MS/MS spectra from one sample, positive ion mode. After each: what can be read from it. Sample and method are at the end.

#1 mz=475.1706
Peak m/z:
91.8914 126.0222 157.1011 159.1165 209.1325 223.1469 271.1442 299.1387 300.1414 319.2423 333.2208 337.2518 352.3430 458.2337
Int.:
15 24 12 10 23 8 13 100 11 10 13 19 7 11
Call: Mass differences fit C6H8O6 to 299.1387. Small ions: 159.1165 C12H15+, 157.1011 C12H13+. Retention 3.3 min.

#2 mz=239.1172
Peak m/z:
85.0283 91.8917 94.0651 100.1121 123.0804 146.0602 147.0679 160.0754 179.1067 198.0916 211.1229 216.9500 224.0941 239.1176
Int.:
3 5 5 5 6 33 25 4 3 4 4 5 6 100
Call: Likely formula C15H14N2O ([M+H]+, ion C15H15N2O+). A better scan would help confirm this. Retention 3.2 min.
Candidates for C15H14N2O [M+H]+, with the chance of each: 1-methyl-3-(pyridin-4-ylmethyl)-3H-indol-2-one, CN1C(=O)C(Cc2ccncc2)c2ccccc21 (0.09) | 1-methyl-3-(pyridin-3-ylmethyl)-3H-indol-2-one, CN1C(=O)C(Cc2cccnc2)c2ccccc21 (0.03) | none of these (0.88)
Peaks: 239.1176 C15H15N2O+ precursor | 224.0941 C14H12N2O+• | 211.1229 C14H15N2+ | 198.0916 C13H12NO+ | 160.0754 C10H10NO+ | 147.0679 C9H9NO+• | 146.0602 C9H8NO+ | 123.0804 C8H11O+ | 94.0651 C6H8N+

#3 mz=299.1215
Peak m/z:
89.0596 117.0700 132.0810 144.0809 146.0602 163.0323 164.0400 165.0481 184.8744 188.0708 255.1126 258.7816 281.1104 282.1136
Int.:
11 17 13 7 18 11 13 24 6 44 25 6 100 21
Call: [M+H]+ of C17H18N2OS; best candidate, uncertain: Cc1ccc2nc(SCC(C)(O)c3ccccc3)[nH]c2c1. Class: Benzimidazoles. A better scan would help confirm this. Retention 3.3 min.
Candidates for C17H18N2OS [M+H]+, with the chance of each: Cc1ccc2nc(SCC(C)(O)c3ccccc3)[nH]c2c1 (0.57) | none of these (0.43)
Peaks: 281.1104 C17H17N2S+ | 165.0481 C8H9N2S+ | 164.0400 C8H8N2S+• | 163.0323 C8H7N2S+ | 146.0602 C9H8NO+ | 144.0809 C10H10N+ | 132.0810 C9H10N+ | 117.0700 C9H9+

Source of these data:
Organism or sample type: Mus sp.
Instrument: Q Exactive
Material: small intestine lumen contents
Project: Mice GI lumen contents
